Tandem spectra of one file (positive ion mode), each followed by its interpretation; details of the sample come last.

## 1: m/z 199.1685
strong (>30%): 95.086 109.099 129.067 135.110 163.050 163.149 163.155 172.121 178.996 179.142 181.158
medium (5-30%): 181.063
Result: The ion is C12H23O2+. A better scan would help confirm this. Much of the strong signal is not assigned to this ion. Elutes at 6.0 min.

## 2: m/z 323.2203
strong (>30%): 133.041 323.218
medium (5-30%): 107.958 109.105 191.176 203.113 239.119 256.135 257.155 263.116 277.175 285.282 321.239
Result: Ion formula probably C17H32NaO4+. This ion alone may not settle the call. Elutes at 6.2 min.

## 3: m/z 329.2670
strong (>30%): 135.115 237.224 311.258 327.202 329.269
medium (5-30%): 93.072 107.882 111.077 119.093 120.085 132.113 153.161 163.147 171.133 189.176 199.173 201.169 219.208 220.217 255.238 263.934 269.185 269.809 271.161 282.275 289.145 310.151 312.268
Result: Tentatively the lipid MG 16:1 (C19H36O4, [M+H]+). Much of the strong signal is not assigned to this ion. Elutes at 6.9 min.

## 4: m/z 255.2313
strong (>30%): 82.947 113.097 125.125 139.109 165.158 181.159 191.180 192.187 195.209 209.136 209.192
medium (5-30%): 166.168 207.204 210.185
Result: Tentatively the lipid FA 14:1 ethyl ester (C16H30O2, [M+H]+). A better scan would help confirm this. (p = 0.54). Elutes at 8.1 min.
Annotated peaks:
- m/z 113.097 C7H13O+ loss of C9H18O
- m/z 181.159 C12H21O+ loss of C4H10O
- m/z 191.180 C14H23+ loss of C2H8O2
- m/z 195.209 C14H27+ loss of C2H4O2
- m/z 209.192 C14H25O+ loss of C2H6O

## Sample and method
Organism: Homo sapiens
MS platform: maXis
Preparation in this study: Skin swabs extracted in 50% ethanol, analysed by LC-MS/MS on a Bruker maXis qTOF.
Material: facial skin swab
Time: day 10
Data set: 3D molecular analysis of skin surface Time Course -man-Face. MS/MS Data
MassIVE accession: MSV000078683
